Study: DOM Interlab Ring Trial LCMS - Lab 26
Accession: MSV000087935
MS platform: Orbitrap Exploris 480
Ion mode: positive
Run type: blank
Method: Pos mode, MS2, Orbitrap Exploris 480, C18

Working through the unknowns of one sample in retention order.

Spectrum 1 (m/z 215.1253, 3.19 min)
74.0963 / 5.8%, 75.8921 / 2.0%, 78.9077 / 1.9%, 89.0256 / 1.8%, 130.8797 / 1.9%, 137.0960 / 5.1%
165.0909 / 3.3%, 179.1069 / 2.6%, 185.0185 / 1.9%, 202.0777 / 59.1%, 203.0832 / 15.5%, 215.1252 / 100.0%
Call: Ion formula C9H20NaO4+; adduct and structure open. Another ion of the same compound would help confirm this.

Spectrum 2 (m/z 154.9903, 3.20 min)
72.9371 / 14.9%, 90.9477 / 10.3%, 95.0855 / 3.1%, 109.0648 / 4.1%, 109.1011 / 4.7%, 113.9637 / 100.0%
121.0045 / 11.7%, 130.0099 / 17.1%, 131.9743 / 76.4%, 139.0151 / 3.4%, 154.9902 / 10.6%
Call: Reads as inorganic or metal-containing ion.

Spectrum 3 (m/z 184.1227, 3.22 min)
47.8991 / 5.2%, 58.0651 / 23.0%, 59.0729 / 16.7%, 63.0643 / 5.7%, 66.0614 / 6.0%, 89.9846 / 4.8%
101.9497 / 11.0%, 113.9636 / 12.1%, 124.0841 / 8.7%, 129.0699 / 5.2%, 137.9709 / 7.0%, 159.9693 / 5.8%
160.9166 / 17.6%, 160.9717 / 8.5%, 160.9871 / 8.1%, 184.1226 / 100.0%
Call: Small ions: 129.0699 C10H9+.

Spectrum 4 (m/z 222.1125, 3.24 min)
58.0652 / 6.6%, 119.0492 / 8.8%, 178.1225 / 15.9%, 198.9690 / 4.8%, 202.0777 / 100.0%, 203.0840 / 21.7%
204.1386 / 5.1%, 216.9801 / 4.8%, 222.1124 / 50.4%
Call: Ion formula C12H16NO3+; adduct and structure open. This scan alone may not settle the call. Much of the strong signal is not assigned to this ion.

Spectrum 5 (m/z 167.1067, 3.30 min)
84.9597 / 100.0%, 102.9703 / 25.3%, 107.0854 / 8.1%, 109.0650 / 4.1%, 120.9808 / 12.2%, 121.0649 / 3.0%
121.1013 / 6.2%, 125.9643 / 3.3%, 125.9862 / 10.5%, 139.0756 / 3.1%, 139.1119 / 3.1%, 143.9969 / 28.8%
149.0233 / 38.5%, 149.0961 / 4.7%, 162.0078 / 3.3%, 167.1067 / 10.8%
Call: Best ion formula, uncertain: C10H15O2+. Much of the strong signal is not assigned to this ion.

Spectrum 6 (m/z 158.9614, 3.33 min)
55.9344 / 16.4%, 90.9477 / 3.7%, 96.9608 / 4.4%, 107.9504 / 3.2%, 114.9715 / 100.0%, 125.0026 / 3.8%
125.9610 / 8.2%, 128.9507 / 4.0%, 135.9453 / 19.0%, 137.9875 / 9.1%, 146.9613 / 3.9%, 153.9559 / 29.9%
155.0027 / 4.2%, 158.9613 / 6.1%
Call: Reads as inorganic or metal-containing ion.

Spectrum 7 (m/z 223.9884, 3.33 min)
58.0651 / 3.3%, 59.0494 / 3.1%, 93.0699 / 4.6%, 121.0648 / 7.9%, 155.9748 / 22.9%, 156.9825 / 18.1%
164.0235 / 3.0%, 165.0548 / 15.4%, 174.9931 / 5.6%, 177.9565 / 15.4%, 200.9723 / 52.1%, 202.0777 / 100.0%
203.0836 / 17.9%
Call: Reads as metal adduct ion.

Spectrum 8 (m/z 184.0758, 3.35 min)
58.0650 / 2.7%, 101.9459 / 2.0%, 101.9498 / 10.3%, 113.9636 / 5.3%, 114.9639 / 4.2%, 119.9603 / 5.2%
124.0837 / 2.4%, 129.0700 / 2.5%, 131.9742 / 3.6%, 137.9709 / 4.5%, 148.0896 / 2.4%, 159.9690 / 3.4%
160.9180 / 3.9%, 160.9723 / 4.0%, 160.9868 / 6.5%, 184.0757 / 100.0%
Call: Reads as inorganic or metal-containing ion. This scan alone may not settle the call.
